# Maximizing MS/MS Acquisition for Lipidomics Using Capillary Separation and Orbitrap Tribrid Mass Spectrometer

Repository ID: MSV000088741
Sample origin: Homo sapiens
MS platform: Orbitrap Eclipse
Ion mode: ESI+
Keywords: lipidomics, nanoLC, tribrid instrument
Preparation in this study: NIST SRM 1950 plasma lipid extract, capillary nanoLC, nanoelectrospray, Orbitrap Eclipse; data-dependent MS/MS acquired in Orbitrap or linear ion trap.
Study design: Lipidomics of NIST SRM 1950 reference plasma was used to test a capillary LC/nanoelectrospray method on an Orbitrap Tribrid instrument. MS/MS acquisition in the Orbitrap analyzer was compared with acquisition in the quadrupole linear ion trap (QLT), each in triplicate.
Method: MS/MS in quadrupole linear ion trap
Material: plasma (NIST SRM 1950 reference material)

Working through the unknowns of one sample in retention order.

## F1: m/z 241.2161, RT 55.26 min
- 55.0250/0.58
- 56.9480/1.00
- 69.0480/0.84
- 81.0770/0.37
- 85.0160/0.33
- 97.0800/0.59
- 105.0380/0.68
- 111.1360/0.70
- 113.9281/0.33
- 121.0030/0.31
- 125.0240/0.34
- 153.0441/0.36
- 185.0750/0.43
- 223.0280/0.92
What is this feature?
Ion formula probably C15H29O2+. Some main peaks are unassigned, so the spectrum may be mixed.

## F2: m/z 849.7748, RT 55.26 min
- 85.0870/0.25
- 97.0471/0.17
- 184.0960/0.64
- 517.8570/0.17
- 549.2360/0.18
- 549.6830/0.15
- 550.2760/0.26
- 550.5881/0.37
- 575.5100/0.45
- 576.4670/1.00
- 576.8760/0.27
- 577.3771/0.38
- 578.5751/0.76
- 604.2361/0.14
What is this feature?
Ion formula probably C53H102NO6+. The selected precursor is its M+1 isotope peak.

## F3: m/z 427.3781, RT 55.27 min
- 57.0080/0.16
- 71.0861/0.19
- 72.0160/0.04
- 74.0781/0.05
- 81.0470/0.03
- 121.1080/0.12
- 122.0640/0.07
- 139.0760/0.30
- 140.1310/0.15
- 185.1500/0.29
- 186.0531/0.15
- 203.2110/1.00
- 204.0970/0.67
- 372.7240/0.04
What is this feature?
Ion formula probably C26H51O4+. A better scan would help confirm this. Some main peaks are unassigned, so the spectrum may be mixed.

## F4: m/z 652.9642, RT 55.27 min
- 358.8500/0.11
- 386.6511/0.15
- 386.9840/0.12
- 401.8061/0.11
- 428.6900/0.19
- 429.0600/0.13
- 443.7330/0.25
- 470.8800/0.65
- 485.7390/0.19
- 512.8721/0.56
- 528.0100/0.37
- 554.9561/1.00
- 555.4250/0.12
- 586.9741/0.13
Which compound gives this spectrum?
Likely inorganic or metal-containing ion. Estimated probability 0.65.

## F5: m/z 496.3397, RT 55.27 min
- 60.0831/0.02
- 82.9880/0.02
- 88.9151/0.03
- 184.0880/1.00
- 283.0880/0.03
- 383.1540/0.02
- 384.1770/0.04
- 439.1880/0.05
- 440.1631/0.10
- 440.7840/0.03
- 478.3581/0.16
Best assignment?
Ion formula C24H51NO7P+; adduct and structure open. Likely class: Glycerophospholipids. A better scan would help confirm this. Estimated probability 0.98.

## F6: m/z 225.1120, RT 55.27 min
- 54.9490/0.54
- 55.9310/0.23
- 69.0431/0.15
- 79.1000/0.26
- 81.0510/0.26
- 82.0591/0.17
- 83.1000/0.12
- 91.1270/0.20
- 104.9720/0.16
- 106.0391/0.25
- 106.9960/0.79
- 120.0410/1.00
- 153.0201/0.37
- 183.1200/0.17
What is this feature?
Ion formula probably C12H17O4+. Some main peaks are unassigned, so the spectrum may be mixed.

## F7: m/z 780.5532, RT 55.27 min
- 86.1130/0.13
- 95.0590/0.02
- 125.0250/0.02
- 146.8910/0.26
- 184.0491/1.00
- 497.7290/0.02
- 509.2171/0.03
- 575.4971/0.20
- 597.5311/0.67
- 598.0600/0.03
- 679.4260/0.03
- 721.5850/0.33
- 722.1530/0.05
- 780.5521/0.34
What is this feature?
Likely the lipid PC 34:2 (C42H80NO8P, [M+Na]+). Another ion of the same compound would help confirm this. Estimated probability 0.77.

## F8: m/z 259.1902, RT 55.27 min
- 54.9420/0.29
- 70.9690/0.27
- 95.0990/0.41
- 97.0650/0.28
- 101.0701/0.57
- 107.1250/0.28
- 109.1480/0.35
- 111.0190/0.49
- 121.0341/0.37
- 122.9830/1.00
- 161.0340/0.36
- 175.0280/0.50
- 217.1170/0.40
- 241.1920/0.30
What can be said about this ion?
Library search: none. No formula scored well.
